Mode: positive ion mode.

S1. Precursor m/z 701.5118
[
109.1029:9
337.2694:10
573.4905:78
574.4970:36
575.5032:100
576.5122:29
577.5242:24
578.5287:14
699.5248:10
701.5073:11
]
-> [M+H]+ of C39H73O8P; probably 1-palmitoyl-2-linoleoyl-glycero-3-phosphoethanol, CCCCCC=CCC=CCCCCCCCC(=O)OC(COC(=O)CCCCCCCCCCCCCCC)COP(=O)(O)OCC or a near isomer. Class: Glycerophospholipids. (p = 0.75). Observed at 738 s.
Structure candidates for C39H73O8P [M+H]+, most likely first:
- 1-palmitoyl-2-linoleoyl-glycero-3-phosphoethanol, CCCCCC=CCC=CCCCCCCCC(=O)OC(COC(=O)CCCCCCCCCCCCCCC)COP(=O)(O)OCC: 0.32
- CCCCCC=CCC=CCCCCCCCC(=O)OCC(COP(=O)(O)OCC)OC(=O)CCCCCCCCCCCCCCC: 0.06
- CCCCCCCC=CCCCCCCCC(=O)OCC(COP(=O)(O)OCC)OC(=O)CCCCCCCC=CCCCCCCC: 0.06
- CCCCCC=CCCCCCCCC(=O)OCC(COP(=O)(O)OCC)OC(=O)CCCCCCCC=CCCCCCCCCC: 0.04
- CCCCCCC=CCC=CCCCCCCCCCC(=O)OC(COC(=O)CCCCCCCCCCCC)COP(=O)(O)OCC: 0.03
- other: 0.49
Fragment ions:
- 573.4905 = C37H65O4+
- 574.4970 = C37H66O4+•
- 575.5032 = C37H67O4+
- 576.5122 = C37H68O4+•
- 701.5073 = precursor

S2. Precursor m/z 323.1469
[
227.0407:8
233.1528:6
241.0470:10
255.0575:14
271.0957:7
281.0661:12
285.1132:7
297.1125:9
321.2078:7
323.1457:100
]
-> Not annotated. Observed at 738 s.

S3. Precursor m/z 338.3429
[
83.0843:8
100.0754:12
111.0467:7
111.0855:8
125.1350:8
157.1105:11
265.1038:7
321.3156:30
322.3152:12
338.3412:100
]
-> Best ion formula, uncertain: C22H44NO+. Observed at 742 s.

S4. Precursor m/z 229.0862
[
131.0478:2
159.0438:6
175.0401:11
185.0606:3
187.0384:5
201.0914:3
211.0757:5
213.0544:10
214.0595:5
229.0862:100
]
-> C14H13O3+; most likely C14H12O3 as [M+H]+. No structure assigned. (p = 0.95). Observed at 752 s.
Structure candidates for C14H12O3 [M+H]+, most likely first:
- Seselin, CC1(C)C=Cc2c(ccc3ccc(=O)oc23)O1: 0.19
- Xanthyletin, CC1(C)C=Cc2cc3ccc(=O)oc3cc2O1: 0.11
- other: 0.70
Fragment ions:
- 159.0438 = C10H7O2+ (C4H6O lost)
- 185.0606 = C12H9O2+ (C2H4O lost)
- 187.0384 = C11H7O3+ (C3H6 lost)
- 201.0914 = C13H13O2+ (CO lost)
- 211.0757 = C14H11O2+ (H2O lost)
- 213.0544 = C13H9O3+ (CH4 lost)
- 229.0862 = precursor

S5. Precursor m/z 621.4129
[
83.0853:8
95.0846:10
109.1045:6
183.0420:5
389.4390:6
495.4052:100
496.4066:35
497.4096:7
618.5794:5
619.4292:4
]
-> Tentative formulas, best first: C37H58NaO6+ 0.09. Low-mass fragments fit 95.0846 C7H11+, 83.0853 C6H11+. Observed at 735 s.

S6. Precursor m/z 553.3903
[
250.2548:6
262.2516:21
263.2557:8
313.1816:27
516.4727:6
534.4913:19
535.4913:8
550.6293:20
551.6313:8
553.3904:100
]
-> The ion is C30H58NaO5S+. This ion alone may not settle the call. Observed at 753 s.

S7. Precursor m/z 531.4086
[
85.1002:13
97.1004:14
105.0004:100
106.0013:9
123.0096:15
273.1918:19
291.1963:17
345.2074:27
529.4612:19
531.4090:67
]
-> [M+H]+ of C30H58O5S; a weak lead is CCCCCCCCCCCCOC(=O)CCSCCC(=O)OCCCCCCC(O)CCCCC or something close to it. This scan alone may not settle the call. (p = 0.69). Observed at 751 s.
Structure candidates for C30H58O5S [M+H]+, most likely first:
- Didodecyl 3,3'-sulphinylbispropionate, CCCCCCCCCCCCOC(=O)CC[S+]([O-])CCC(=O)OCCCCCCCCCCCC: 0.19
- CCCCCCCCCCCCOC(=O)CCSCCC(=O)OCCCCCCC(O)CCCCC: 0.10
- other: 0.71
Fragment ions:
- 85.1002 = C6H13+
- 97.1004 = C7H13+
- 105.0004 = C3H5O2S+
- 291.1963 = C18H27O3+
- 345.2074 = C18H33O4S+
- 531.4090 = precursor

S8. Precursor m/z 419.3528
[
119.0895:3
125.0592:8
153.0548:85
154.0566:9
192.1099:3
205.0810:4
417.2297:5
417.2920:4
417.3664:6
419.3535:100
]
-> Best ion formula, uncertain: C27H47O3+. Class: Prenol lipids. (p = 0.80). Observed at 734 s.
Fragment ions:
- 125.0592 = C7H9O2+
- 153.0548 = C8H9O3+
- 419.3535 = precursor

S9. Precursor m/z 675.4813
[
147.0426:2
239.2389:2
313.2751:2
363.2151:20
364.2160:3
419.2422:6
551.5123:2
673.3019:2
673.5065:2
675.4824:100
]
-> Best ion formula, uncertain: C38H68NaO8+. (p = 0.59). Observed at 747 s.
Structure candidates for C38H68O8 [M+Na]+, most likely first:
- CCCCCCCCCCCCCCCC(=O)OCC(OC(=O)CCCCCCCCCCCCCCC)C1OC(=O)C(O)=C1O: 0.10
- CCCCCCCCCCCCCCCC(=O)OCC(O)C1OC(=O)C(OC(=O)CCCCCCCCCCCCCCC)=C1O: 0.09
- CCCCCCCCCCCCCCCC(=O)OC1=C(O)C(=O)OC1C(CO)OC(=O)CCCCCCCCCCCCCCC: 0.04
- other: 0.77
Fragment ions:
- 147.0426 = C7H8NaO2+
- 313.2751 = C19H37O3+
- 419.2422 = C22H36NaO6+
- 675.4824 = precursor

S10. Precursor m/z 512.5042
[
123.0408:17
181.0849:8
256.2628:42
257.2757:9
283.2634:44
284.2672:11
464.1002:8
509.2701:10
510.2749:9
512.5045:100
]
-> The ion is C32H66NO3+. Observed at 730 s.

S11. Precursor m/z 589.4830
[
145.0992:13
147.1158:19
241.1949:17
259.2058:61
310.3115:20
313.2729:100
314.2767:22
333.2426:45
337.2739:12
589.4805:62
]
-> C37H65O5+; most likely C37H64O5 as [M+H]+. No structure assigned. Class: Glycerolipids. (p = 0.94). Observed at 745 s.
Fragment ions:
- 241.1949 = C18H25+
- 259.2058 = C18H27O+
- 313.2729 = C19H37O3+
- 333.2426 = C21H33O3+
- 337.2739 = C21H37O3+
- 589.4805 = precursor

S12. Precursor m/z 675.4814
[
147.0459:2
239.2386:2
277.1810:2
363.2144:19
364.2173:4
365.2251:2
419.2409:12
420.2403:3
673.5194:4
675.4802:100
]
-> C38H68NaO8+; most likely C38H68O8 as [M+Na]+. No structure assigned. (p = 0.83). Observed at 746 s.
Fragment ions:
- 277.1810 = C17H25O3+
- 419.2409 = C22H36NaO6+
- 675.4802 = precursor

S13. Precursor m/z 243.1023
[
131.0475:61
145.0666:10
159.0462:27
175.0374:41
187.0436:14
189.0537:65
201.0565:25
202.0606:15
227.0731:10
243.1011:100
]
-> The ion is C15H15O3+. This scan alone may not settle the call. Observed at 731 s.

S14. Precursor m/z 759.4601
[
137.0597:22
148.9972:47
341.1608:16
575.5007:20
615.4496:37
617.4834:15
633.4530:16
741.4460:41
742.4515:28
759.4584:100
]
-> Unknown. Observed at 733 s.

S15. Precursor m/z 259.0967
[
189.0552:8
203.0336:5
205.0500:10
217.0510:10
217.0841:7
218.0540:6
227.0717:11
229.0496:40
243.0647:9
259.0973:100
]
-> Mass differences fit C4H8 to 203.0336. Observed at 752 s.

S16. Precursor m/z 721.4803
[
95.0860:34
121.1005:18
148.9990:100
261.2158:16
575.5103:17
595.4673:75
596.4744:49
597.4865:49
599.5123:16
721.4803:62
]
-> C41H70O8P+; most likely C41H69O8P as [M+H]+. No structure assigned. Class: Glycerophospholipids. (p = 0.75). Observed at 750 s.
Structure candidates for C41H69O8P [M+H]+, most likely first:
- CCC=CCC=CCC=CCC=CCCCCC(=O)OC(COC(=O)CCCCCCCC=CCC=CCCCCC)COP(=O)(O)OCC: 0.15
- CCC=CCC=CCC=CCCCCCCCC(=O)OCC(COP(=O)(O)OCC)OC(=O)CCCCCCCC=CCC=CCC=CCC: 0.14
- CCC=CCC=CCC=CCC=CCCCCCCC(=O)OC(COC(=O)CCCCCCCC=CCC=CCCC)COP(=O)(O)OCC: 0.12
- CCC=CCC=CCC=CCC=CCC=CCCCCCC(=O)OC(COC(=O)CCCCCCCC=CCCCC)COP(=O)(O)OCC: 0.11
- CCC=CCC=CCC=CCCCCCCCCCC(=O)OC(COC(=O)CCCCCC=CCC=CCC=CCC)COP(=O)(O)OCC: 0.08
- other: 0.40
Fragment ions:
- 95.0860 = C7H11+
- 121.1005 = C9H13+
- 148.9990 = C4H6O4P+
- 597.4865 = C39H65O4+
- 721.4803 = precursor

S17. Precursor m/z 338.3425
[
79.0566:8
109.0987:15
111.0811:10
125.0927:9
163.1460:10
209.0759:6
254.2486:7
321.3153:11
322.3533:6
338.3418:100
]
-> Best ion formula, uncertain: C22H44NO+. Observed at 743 s.

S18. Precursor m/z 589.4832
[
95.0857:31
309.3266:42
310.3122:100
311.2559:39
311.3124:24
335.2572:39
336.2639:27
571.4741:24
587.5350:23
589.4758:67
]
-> Mass differences fit H2O to 571.4741. Low-mass fragments fit 95.0857 C7H11+. Observed at 733 s.

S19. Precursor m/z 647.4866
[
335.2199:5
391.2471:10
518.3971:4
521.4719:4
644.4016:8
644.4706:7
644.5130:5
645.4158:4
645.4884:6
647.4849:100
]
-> Best ion formula, uncertain: C37H68NaO7+. This scan alone may not settle the call. Observed at 731 s.

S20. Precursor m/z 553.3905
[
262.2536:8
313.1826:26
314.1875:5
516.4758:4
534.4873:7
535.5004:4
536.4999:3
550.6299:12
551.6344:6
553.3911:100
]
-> Best ion formula, uncertain: C30H58NaO5S+. This scan alone may not settle the call. Observed at 750 s.

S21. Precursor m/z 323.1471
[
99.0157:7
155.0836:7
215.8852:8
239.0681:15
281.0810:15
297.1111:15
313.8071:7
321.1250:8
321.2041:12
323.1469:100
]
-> Best ion formula, uncertain: C15H24NaO6+. This spectrum alone may not be enough to confirm it. Observed at 735 s.

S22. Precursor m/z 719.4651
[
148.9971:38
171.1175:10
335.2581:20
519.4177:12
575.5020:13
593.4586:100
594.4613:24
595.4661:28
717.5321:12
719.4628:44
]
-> C41H68O8P+; most likely C41H67O8P as [M+H]+. No structure assigned. Class: Glycerophospholipids. (p = 0.76). Observed at 732 s.
Structure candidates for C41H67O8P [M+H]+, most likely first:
- CCC=CCC=CCC=CCC=CCCCCC(=O)OC(COC(=O)CCCCCCCC=CCC=CCC=CCC)COP(=O)(O)OCC: 0.21
- CCC=CCC=CCC=CCC=CCCCCCCC(=O)OC(COC(=O)CCCCCC=CCC=CCC=CCC)COP(=O)(O)OCC: 0.05
- CCC=CCC=CCC=CCC=CCC=CCCCC(=O)OC(COC(=O)CCCCCCCC=CCC=CCCC)COP(=O)(O)OCC: 0.04
- CCC=CCC=CCC=CCC=CCC=CCC=CCCC(=O)OC(COC(=O)CCCCCCCC=CCCCC)COP(=O)(O)OCC: 0.04
- other: 0.66
Fragment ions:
- 171.1175 = C13H15+
- 335.2581 = C21H35O3+
- 593.4586 = C39H61O4+
- 719.4628 = precursor

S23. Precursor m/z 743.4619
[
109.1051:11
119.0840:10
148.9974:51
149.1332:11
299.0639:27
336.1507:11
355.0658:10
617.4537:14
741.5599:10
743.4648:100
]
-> [M+Na]+ of C41H69O8P; a weak lead is CCC=CCC=CCC=CCC=CCCCCC(=O)OC(COC(=O)CCCCCCCC=CCC=CCCCCC)COP(=O)(O)OCC or something close to it. This ion alone may not settle the call. (p = 0.51). Observed at 751 s.
Fragment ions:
- 148.9974 = C2H7NaO4P+
- 149.1332 = C11H17+
- 299.0639 = C11H17NaO6P+
- 336.1507 = C25H20O+•
- 743.4648 = precursor

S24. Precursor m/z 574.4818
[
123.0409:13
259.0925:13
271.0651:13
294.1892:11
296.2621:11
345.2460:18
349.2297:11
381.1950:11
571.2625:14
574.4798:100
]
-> Best ion formula, uncertain: C36H64NO4+. This scan alone may not settle the call. Observed at 750 s.

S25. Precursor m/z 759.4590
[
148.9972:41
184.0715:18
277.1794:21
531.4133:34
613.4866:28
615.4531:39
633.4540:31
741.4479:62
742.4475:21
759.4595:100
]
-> Mass differences fit H2O to 741.4479. Observed at 730 s.

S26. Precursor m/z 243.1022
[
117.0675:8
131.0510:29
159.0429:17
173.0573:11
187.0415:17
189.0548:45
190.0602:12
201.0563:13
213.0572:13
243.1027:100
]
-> The ion is C15H15O3+. This scan alone may not settle the call. Observed at 732 s.

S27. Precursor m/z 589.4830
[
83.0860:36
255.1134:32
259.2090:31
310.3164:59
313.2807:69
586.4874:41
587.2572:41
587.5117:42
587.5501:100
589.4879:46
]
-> Best ion formula, uncertain: C37H65O5+. This scan alone may not settle the call. Some main peaks are unassigned, so the spectrum may be mixed. Observed at 748 s.

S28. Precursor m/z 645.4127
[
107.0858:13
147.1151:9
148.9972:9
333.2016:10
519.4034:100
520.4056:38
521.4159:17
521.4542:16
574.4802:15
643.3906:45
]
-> Low-mass fragments fit 107.0858 C8H11+. Observed at 748 s.

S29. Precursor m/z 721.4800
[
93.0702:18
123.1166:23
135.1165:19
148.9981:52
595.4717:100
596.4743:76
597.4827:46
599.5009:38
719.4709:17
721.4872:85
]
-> Low-mass fragments fit 135.1165 C10H15+, 123.1166 C9H15+, 93.0702 C7H9+. Observed at 751 s.

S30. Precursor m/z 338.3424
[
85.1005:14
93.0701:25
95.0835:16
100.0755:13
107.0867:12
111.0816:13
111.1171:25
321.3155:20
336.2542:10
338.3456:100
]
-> Tentative formulas, best first: C22H44NO+ 0.70. Top candidate: [M+H]+ of C22H43NO. Under C22H44NO+: assigned ions: 321.3155 C22H41O+, 111.1171 C8H15+, 100.0755 C5H10NO+, 93.0701 C7H9+, 85.1005 C6H13+. Mass differences fit NH3 to 321.3155. Observed at 740 s.

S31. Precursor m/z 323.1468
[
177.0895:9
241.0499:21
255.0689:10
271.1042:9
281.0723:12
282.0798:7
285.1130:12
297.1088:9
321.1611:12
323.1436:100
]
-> Mass differences fit C6H10O4 to 177.0895. Observed at 739 s.

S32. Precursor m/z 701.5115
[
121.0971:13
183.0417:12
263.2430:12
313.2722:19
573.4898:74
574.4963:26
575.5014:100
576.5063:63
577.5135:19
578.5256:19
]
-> C39H74O8P+; most likely C39H73O8P as [M+H]+. No structure assigned. (p = 0.94). Observed at 736 s.
Structure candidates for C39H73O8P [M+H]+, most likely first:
- 1-palmitoyl-2-linoleoyl-glycero-3-phosphoethanol, CCCCCC=CCC=CCCCCCCCC(=O)OC(COC(=O)CCCCCCCCCCCCCCC)COP(=O)(O)OCC: 0.22
- CCCCCC=CCC=CCCCCCCCC(=O)OCC(COP(=O)(O)OCC)OC(=O)CCCCCCCCCCCCCCC: 0.15
- CCCC=CCCCCCCCC(=O)OCC(COP(=O)(O)OCC)OC(=O)CCCCCCCCCC=CCCCCCCCCC: 0.04
- CCCCCCCC=CCCCCCCCC(=O)OCC(COP(=O)(O)OCC)OC(=O)CCCCCCCC=CCCCCCCC: 0.04
- other: 0.55
Fragment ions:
- 183.0417 = C5H12O5P+
- 313.2722 = C19H37O3+
- 573.4898 = C37H65O4+
- 574.4963 = C37H66O4+•
- 575.5014 = C37H67O4+

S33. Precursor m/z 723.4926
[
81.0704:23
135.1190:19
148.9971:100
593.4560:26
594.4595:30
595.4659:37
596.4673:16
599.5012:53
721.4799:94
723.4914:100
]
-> Tentatively the lipid PA 36:2 (C39H73O8P, [M+Na]+). (p = 0.58). Observed at 736 s.
Fragment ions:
- 81.0704 = C6H9+
- 148.9971 = C2H7NaO4P+
- 599.5012 = C37H68NaO4+
- 723.4914 = precursor

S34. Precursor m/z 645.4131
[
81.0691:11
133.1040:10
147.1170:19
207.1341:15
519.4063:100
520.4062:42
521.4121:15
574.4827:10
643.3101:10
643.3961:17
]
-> Low-mass fragments fit 147.1170 C11H15+, 81.0691 C6H9+. Observed at 749 s.

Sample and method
Organism or sample type: Citrus sinensis
Instrument: maXis 4G
Preparation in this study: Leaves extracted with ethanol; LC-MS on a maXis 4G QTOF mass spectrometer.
Material: leaf
Method: maXis 4G LC-MS
Extract: ethanol
Data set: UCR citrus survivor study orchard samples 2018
